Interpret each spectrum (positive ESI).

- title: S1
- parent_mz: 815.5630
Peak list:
184.073  70 <C7H10N3O3+>
219.176  409 <C15H23O+>
233.191  200 <C16H25O+>
626.526  238 <C39H68N3O3+>
728.573  47 <C47H74N3O3+>
756.555  65
757.551  494 <C48H73N2O5+>
793.512  61
798.548  140
815.566  999 <C49H75N4O6+ (precursor)>
Interpretation: Best ion formula, uncertain: C49H75N4O6+. Confidence 0.59. Retention 5.5 min.

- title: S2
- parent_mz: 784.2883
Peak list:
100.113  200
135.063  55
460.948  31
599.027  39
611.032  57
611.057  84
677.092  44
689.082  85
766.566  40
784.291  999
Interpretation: By mass alone: 100.113 C6H14N+. No formula scored well. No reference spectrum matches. Retention 4.8 min.

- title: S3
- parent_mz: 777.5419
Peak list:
184.065  19
478.327  110
502.328  131 <C26H49NO6P+>
575.505  75
649.391  27
649.424  54 <C37H62O7P+>
664.266  60
737.429  19
758.566  39
777.538  999 <C40H78N2O10P+ (precursor)>
Interpretation: A weak lead: PS 34:2, C40H74NO10P, [M+NH4]+. A better scan would help confirm this. Confidence 0.63. Retention 6.2 min.

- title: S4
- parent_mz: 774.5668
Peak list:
184.074  249 <C5H15NO4P+>
756.552  997 <C42H79NO8P+>
774.560  999 <C42H81NO9P+ (precursor)>
Interpretation: Likely the lipid PC 34:2;O (C42H80NO9P, [M+H]+). Confidence 0.75. Retention 4.5 min.

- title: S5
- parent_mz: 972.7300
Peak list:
264.273  84
600.615  44
612.605  54
630.625  767
648.633  30
912.623  54
912.668  185
954.695  37
954.731  999 <C54H100NO12+>
972.743  543 <C54H102NO13+ (precursor)>
Interpretation: Ion C54H102NO13+, likely [M+H]+ of C54H101NO13; structure open. Likely class: Sphingolipids. A better scan would help confirm this. Confidence 0.90. Retention 7.7 min.

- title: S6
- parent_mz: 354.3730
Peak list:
87.047  14
88.114  14
100.112  36 <C6H14N+>
103.077  26
175.130  34
253.119  33
284.296  156 <C18H38NO+>
312.181  36
337.220  38
354.374  999 <C23H48NO+ (precursor)>
Interpretation: Best ion formula, uncertain: C23H48NO+. Confidence 0.77. Retention 5.0 min.
Possible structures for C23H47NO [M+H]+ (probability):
- N-pentan-3-yloctadecanamide, CCCCCCCCCCCCCCCCCC(=O)NC(CC)CC 0.11
- amylamine-C18:0, CCCCCCCCCCCCCCCCCC(=O)NCCCCC 0.06
- not listed 0.83

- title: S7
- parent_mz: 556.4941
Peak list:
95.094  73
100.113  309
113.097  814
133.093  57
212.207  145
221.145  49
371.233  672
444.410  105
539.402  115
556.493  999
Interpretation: By mass alone: 100.113 C6H14N+. No formula scored well. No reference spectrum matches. Retention 5.1 min.

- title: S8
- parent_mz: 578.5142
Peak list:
177.093  50
429.373  145
461.398  999 <C30H53O3+>
515.469  46
520.336  128
525.447  54
525.472  208
543.484  153
561.491  104 <C36H65O4+>
578.513  364 <C36H68NO4+ (precursor)>
Interpretation: Best ion formula, uncertain: C36H68NO4+. Confidence 0.77. Retention 5.3 min.
Possible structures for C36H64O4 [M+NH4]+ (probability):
- CCCCCCC1C=CC(CCCCCCCC(=O)O)C(C=CCCCCCCCC(=O)O)C1CCCCCC 0.23
- CCCCCC=CCC1C(CCCCCC)C=CC(CCCCCCCC(=O)O)C1CCCCCCCC(=O)O 0.06
- 9-[(7Z,10Z,13Z)-hexadeca-7,10,13-trienoyl]oxyicosanoic acid, CCC=CCC=CCC=CCCCCCC(=O)OC(CCCCCCCCCCC)CCCCCCCC(=O)O 0.04
- not listed 0.67

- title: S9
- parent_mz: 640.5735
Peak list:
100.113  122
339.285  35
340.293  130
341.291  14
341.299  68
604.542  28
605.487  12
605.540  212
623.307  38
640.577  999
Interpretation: Best ion formula, uncertain: C39H76NO5+. The selected precursor is its M+2 isotope peak. Confidence 0.78. Retention 7.9 min.

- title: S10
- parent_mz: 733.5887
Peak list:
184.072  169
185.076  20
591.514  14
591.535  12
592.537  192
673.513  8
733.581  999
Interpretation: Best ion formula, uncertain: C41H83NO7P+. The selected precursor is its M+1 isotope peak. Confidence 0.68. Retention 7.1 min.

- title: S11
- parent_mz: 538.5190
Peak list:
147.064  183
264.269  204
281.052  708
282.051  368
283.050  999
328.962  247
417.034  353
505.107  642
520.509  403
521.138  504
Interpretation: Ion formula C34H68NO3+; adduct and structure open. Much of the strong signal is not assigned to this ion. Retention 6.8 min.

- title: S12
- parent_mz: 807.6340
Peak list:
184.073  35
579.532  49
624.568  110 <C40H75NNaO2+>
720.563  34
748.560  181 <C42H80NNaO6P+>
762.616  6
796.629  8
807.633  999 <C45H89N2NaO6P+ (precursor)>
Interpretation: Likely the lipid SM 40:2;O2 (C45H89N2O6P, [M+Na]+). A better scan would help confirm this. Confidence 0.90. Retention 7.2 min.

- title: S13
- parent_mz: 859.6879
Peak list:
184.074  123 <C5H15NO4P+>
760.583  999 <C42H83NO8P+>
Interpretation: Ion C48H96N2O8P+, likely [M+NH4]+ of C48H92NO8P; structure open. Confidence 0.73. Retention 6.7 min.

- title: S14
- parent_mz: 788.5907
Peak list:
184.074  156 <C5H15NO4P+>
730.539  999 <C40H77NO8P+>
788.590  231 <C42H83N3O8P+ (precursor)>
Interpretation: Best ion formula, uncertain: C42H83N3O8P+. Confidence 0.58. Retention 5.6 min.
Possible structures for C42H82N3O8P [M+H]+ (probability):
- CCCCCCCCCCCCCCCC(=O)OCC(COP(=O)([O-])OCC[N+](C)(C)C)OC(=O)CCCCCCCCCCCCC1(CCCC)N=N1 0.14
- CCCCCCCCCCCCCCCCCC(=O)OCC(COP(=O)([O-])OCC[N+](C)(C)C)OC(=O)CCCCCCCCCCC1(CCCC)N=N1 0.05
- CCCCCCCCCCCCCCCCCC(=O)OCC(COP(=O)([O-])OCC[N+](C)(C)C)OC(=O)CCCCC1(CCCCCCCCCC)N=N1 0.03
- not listed 0.78

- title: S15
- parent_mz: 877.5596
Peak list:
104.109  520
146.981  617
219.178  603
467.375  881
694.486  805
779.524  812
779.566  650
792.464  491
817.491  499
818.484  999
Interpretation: Best ion formula, uncertain: C50H80NNaO8P+. The selected precursor is its M+1 isotope peak. Retention 5.7 min.

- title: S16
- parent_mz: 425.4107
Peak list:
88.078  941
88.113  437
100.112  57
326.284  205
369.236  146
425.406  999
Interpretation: By mass alone: 100.112 C6H14N+, 88.113 C5H14N+. No formula scored well. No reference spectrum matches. Retention 4.5 min.

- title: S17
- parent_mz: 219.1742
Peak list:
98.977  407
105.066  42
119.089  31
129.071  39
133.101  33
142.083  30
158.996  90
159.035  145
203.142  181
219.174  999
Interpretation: Best ion formula, uncertain: C15H23O+. The call may need more than this one scan. Retention 5.6 min.

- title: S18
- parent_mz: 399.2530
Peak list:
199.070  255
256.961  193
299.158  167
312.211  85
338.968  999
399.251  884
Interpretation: Best ion formula, uncertain: C18H40O7P+. Much of the strong signal is not assigned to this ion. Retention 7.5 min.

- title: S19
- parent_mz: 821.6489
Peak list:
184.075  12 <C12H10NO+>
638.582  108
762.579  224 <C43H82NNaO6P+>
763.602  34 <C44H85NaO6P+>
819.011  7
821.648  999 <C46H91N2NaO6P+ (precursor)>
Interpretation: Likely the lipid SM 41:2;O2 (C46H91N2O6P, [M+Na]+). Confidence 0.89. Retention 7.6 min.

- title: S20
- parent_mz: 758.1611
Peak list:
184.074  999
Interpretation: No formula scored well. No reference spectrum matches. Retention 6.7 min.

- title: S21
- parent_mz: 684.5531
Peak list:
173.133  40 <C13H17+>
227.175  41
283.229  57
293.224  70
311.235  177
339.289  690 <C21H39O3+>
557.419  48 <C35H57O5+>
649.519  696 <C43H69O4+>
667.524  423
684.557  999 <C43H74NO5+ (precursor)>
Interpretation: Best ion formula, uncertain: C43H74NO5+. Retention 7.5 min.

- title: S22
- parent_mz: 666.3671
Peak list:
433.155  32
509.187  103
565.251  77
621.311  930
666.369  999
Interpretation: Precursor loses C2H7N to 621.311. Ranked ion formulas (unconfirmed): C31H56NO14+ 0.35. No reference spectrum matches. Retention 4.6 min.

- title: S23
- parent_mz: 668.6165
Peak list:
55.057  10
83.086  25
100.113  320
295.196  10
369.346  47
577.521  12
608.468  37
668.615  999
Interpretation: By mass alone: 100.113 C6H14N+, 83.086 C6H11+. Ranked ion formulas (unconfirmed): C41H82NO5+ 0.67. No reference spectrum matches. Retention 7.9 min.

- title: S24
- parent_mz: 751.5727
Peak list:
568.507  167
692.500  264 <C38H72NNaO6P+>
751.573  999 <C41H81N2NaO6P+ (precursor)>
Interpretation: [M+Na]+ of SM 36:2;O2, C41H81N2O6P. Confidence 0.96. Retention 6.0 min.

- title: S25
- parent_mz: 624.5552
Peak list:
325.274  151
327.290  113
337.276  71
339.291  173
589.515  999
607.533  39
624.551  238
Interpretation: Ion formula C38H74NO5+; adduct and structure open. Retention 7.8 min.

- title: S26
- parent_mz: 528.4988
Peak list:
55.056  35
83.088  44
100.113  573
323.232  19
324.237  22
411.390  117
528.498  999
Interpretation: By mass alone: 100.113 C6H14N+. Ranked ion formulas (unconfirmed): C32H66NO4+ 0.69. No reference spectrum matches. Retention 4.5 min.

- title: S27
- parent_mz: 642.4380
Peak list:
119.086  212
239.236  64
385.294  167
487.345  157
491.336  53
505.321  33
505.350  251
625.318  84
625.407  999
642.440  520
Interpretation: By mass alone: 119.086 C9H11+. Ranked ion formulas (unconfirmed): C38H60NO7+ 0.23. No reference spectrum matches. Retention 4.6 min.

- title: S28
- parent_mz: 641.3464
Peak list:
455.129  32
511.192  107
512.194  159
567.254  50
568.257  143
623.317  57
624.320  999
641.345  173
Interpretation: Precursor loses NH3 to 624.320. No formula scored well. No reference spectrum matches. Retention 4.7 min.

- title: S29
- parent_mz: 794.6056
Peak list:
184.073  194 <C5H15NO4P+>
526.327  7
653.549  102
735.532  6
794.603  999 <C46H85NO7P+ (precursor)>
Interpretation: Ion C46H85NO7P+, likely [M+H]+ of C46H84NO7P; structure open. Likely class: Glycerophospholipids. Confidence 0.84. Retention 7.1 min.

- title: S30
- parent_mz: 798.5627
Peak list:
184.074  235 <C5H15NO4P+>
780.555  999 <C44H79NO8P+>
798.565  853 <C44H81NO9P+ (precursor)>
Interpretation: Ion C44H81NO9P+, likely [M+H]+ of C44H80NO9P; structure open. Likely class: Glycerophospholipids. Confidence 0.89. Retention 4.9 min.

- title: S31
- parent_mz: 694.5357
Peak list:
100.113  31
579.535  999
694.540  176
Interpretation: Ion formula C37H77NO8P+; adduct and structure open. A better scan would help confirm this. Retention 7.6 min.

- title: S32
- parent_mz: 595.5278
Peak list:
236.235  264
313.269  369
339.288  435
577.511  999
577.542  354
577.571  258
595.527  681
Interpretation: Ion formula C37H71O5+; adduct and structure open. Retention 8.0 min.

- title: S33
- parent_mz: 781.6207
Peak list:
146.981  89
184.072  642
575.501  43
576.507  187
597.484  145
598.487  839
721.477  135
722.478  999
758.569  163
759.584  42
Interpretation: Ion formula C45H86N2O6P+; adduct and structure open. Retention 6.2 min.

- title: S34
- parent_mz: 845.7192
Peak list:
184.073  215 <C9H12O4+•>
787.668  999 <C46H91O9+>
845.712  240 <C48H97N2O9+ (precursor)>
Interpretation: Best ion formula, uncertain: C48H97N2O9+. Another ion of the same compound would help confirm this. Confidence 0.67. Retention 7.7 min.

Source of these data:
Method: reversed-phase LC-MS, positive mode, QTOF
Run type: pooled QC
Dataset: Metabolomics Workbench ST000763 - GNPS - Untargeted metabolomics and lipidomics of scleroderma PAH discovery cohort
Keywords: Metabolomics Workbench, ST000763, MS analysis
